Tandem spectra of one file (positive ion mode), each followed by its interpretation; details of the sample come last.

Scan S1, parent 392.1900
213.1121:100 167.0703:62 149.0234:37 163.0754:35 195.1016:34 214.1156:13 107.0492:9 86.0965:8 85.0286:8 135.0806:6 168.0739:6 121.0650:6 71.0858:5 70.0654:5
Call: [M+NH4]+ of C17H26O9; a weak lead is Dihydrosyringin, COc1cc(CCCO)cc(OC)c1OC1OC(CO)C(O)C(O)C1O or something close to it. Likely class: Organooxygen compounds. Confidence 0.61. It comes off at 1.7 min.
Structure candidates for C17H26O9 [M+NH4]+, most likely first: Dihydrosyringin, COc1cc(CCCO)cc(OC)c1OC1OC(CO)C(O)C(O)C1O (0.61); something else (0.39)
Assigned peaks: m/z 213.1121 C11H17O4+ loss of C6H13NO5; m/z 195.1016 C11H15O3+ loss of C6H15NO6; m/z 167.0703 C9H11O3+; m/z 163.0754 C10H11O2+; m/z 149.0234 C8H5O3+; m/z 135.0806 C9H11O+; m/z 121.0650 C8H9O+; m/z 107.0492 C7H7O+; m/z 85.0286 C4H5O2+; m/z 71.0858 C5H11+

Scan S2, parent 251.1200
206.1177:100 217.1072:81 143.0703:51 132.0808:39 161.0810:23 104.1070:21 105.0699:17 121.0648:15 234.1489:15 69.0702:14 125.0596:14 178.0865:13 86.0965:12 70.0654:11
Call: Low-mass fragments fit 132.0808 C9H10N+, 105.0699 C8H9+, 86.0965 C5H12N+, 70.0654 C4H8N+, 69.0702 C5H9+. It comes off at 1.7 min.

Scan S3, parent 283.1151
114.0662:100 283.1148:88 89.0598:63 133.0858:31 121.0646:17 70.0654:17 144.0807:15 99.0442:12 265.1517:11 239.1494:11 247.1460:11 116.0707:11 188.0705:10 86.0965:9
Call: Low-mass fragments fit 144.0807 C10H10N+, 116.0707 C5H10NO2+, 89.0598 C4H9O2+, 86.0965 C5H12N+, 70.0654 C4H8N+. Commonly read as 89.0598 (polyethylene glycol unit), 70.0654 (proline immonium), though other structures fit. It comes off at 1.8 min.

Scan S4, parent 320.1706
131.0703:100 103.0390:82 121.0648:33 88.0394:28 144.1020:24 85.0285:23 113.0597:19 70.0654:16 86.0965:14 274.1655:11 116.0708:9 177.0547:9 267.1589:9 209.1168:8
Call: Ion C14H26NO7+, likely [M+H]+ of C14H25NO7; structure open. A better scan would help confirm this. Confidence 0.81. It comes off at 1.8 min.
Assigned peaks: m/z 274.1655 C13H24NO5+ loss of CH2O2; m/z 209.1168 C12H17O3+ loss of C2H9NO4; m/z 144.1020 C7H14NO2+ loss of C7H12O5; m/z 131.0703 C6H11O3+ loss of C8H15NO4; m/z 121.0648 C8H9O+ loss of C6H17NO6; m/z 116.0708 C5H10NO2+; m/z 113.0597 C6H9O2+; m/z 103.0390 C4H7O3+; m/z 88.0394 C3H6NO2+; m/z 86.0965 C5H12N+; m/z 85.0285 C4H5O2+; m/z 70.0654 C4H8N+

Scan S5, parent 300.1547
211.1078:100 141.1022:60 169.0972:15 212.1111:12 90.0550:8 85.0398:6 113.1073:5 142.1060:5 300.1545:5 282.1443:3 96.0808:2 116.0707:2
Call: Ion C13H22N3O5+, likely [M+H]+ of C13H21N3O5; structure open. Confidence 0.85. It comes off at 1.6 min.
Assigned peaks: m/z 300.1545 C13H22N3O5+ precursor; m/z 211.1078 C10H15N2O3+ loss of C3H7NO2; m/z 169.0972 C8H13N2O2+ loss of C5H9NO3; m/z 141.1022 C7H13N2O+ loss of C6H9NO4; m/z 113.1073 C6H13N2+ loss of C7H9NO5; m/z 90.0550 C3H8NO2+; m/z 85.0398 C3H5N2O+

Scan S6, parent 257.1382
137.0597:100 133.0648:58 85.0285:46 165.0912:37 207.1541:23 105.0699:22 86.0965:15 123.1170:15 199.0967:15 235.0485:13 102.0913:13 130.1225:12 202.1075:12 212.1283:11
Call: Low-mass fragments fit 123.1170 C9H15+, 105.0699 C8H9+, 86.0965 C5H12N+, 85.0285 C4H5O2+. Commonly read as 86.0965 (leucine or isoleucine immonium), though other structures fit. It comes off at 1.7 min.

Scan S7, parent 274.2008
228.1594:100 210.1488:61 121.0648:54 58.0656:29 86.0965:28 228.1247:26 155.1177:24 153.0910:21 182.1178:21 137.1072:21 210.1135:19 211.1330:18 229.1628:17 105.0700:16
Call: Tentative composition C14H28NO4+. Confidence 0.51. It comes off at 1.8 min.
Assigned peaks: m/z 228.1594 C12H22NO3+ loss of C2H6O; m/z 211.1330 C12H19O3+ loss of C2H9NO; m/z 210.1488 C12H20NO2+ loss of C2H8O2; m/z 121.0648 C8H9O+ loss of C6H19NO3; m/z 105.0700 C8H9+ loss of C6H19NO4; m/z 86.0965 C5H12N+ loss of C9H16O4; m/z 58.0656 C3H8N+

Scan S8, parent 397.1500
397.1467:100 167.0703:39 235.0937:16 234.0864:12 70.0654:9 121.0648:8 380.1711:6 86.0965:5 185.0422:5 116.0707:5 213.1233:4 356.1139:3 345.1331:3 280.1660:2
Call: Candidate ion formulas, none certain: C20H21N4O5+ (score 0.21, explains 84%). Low-mass fragments fit 116.0707 C5H10NO2+, 86.0965 C5H12N+, 70.0654 C4H8N+. Commonly read as 70.0654 (proline immonium), though other structures fit. It comes off at 1.7 min.

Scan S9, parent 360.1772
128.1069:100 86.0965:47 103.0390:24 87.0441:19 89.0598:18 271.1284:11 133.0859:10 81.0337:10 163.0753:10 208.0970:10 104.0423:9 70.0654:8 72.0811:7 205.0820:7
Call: Candidate ion formulas, none certain: C15H26N3O7+ (score 0.08, explains 89%). Low-mass fragments fit 103.0390 C4H7O3+, 89.0598 C4H9O2+, 87.0441 C4H7O2+, 86.0965 C5H12N+, 72.0811 C4H10N+, 70.0654 C4H8N+. Commonly read as 89.0598 (polyethylene glycol unit), 86.0965 (leucine or isoleucine immonium), though other structures fit. It comes off at 1.7 min.

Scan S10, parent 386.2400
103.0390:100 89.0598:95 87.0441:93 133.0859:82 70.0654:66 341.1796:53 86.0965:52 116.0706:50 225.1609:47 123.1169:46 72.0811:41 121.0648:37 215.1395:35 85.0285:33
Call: Tentative composition C16H36NO9+. A better scan would help confirm this. Confidence 0.90. It comes off at 1.7 min.
Assigned peaks: m/z 341.1796 C14H29O9+ loss of C2H7N; m/z 133.0859 C6H13O3+; m/z 123.1169 C9H15+; m/z 121.0648 C8H9O+; m/z 103.0390 C4H7O3+; m/z 89.0598 C4H9O2+; m/z 87.0441 C4H7O2+; m/z 85.0285 C4H5O2+

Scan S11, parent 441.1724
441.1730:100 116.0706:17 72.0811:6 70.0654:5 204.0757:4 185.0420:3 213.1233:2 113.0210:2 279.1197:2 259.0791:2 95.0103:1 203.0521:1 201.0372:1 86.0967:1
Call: Losses from the precursor: C6H10O5 to 279.1197. Low-mass fragments fit 116.0706 C5H10NO2+, 86.0967 C5H12N+, 72.0811 C4H10N+, 70.0654 C4H8N+. Commonly read as 70.0654 (proline immonium), though other structures fit. It comes off at 1.7 min.

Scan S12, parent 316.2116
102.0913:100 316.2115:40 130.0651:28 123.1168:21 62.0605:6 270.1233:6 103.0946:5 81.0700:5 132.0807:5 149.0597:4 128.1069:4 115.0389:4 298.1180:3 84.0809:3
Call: Tentative composition C16H30NO5+. Confidence 0.84. It comes off at 1.7 min.
Structure candidates for C16H29NO5 [M+H]+, most likely first: CC1(C)CC(OC(=O)CCCC(=O)O)CC(C)(C)N1CCO (in silico) (0.12); something else (0.88)
Assigned peaks: m/z 316.2115 C16H30NO5+ precursor; m/z 149.0597 C9H9O2+ loss of C7H21NO3; m/z 132.0807 C9H10N+ loss of C7H20O5; m/z 130.0651 C9H8N+ loss of C7H22O5; m/z 123.1168 C9H15+ loss of C7H15NO5; m/z 102.0913 C5H12NO+; m/z 81.0700 C6H9+; m/z 62.0605 C2H8NO+

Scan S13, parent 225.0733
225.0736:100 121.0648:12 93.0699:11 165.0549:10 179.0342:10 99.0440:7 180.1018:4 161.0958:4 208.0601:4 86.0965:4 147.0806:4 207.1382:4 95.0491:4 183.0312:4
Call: Low-mass fragments fit 93.0699 C7H9+. It comes off at 1.6 min.

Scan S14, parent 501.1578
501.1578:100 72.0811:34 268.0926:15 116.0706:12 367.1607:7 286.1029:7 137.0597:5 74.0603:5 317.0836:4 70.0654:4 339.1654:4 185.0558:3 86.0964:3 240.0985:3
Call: Low-mass fragments fit 116.0706 C5H10NO2+, 86.0964 C5H12N+, 74.0603 C3H8NO+, 72.0811 C4H10N+, 70.0654 C4H8N+. It comes off at 1.6 min.

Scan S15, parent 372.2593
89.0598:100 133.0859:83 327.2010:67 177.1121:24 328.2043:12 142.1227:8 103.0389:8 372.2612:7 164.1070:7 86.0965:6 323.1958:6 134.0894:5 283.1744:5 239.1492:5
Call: Ion C16H38NO8+, likely [M+NH4]+ of C16H34O8; structure open. Likely class: Organooxygen compounds. Confidence 0.86. It comes off at 1.7 min.
Structure candidates for C16H34O8 [M+NH4]+, most likely first: CCOCCOCCOCCOCCOCCOCCOCCO (0.30); CCC(O)COCCOCCOCCOCCOCCOCCO (0.05); something else (0.65)
Assigned peaks: m/z 372.2612 C16H38NO8+ precursor; m/z 327.2010 C14H31O8+ loss of C2H7N; m/z 283.1744 C12H27O7+ loss of C4H11NO; m/z 239.1492 C10H23O6+ loss of C6H15NO2; m/z 177.1121 C8H17O4+ loss of C8H21NO4; m/z 164.1070 C10H14NO+; m/z 133.0859 C6H13O3+; m/z 103.0389 C4H7O3+; m/z 89.0598 C4H9O2+

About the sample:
Species: Homo sapiens
Mass spectrometer: Q Exactive
Sample: material: feces; extract: ethanol-water (9:1); time: day 9; method: C18 reverse phase, positive ESI, Q Exactive
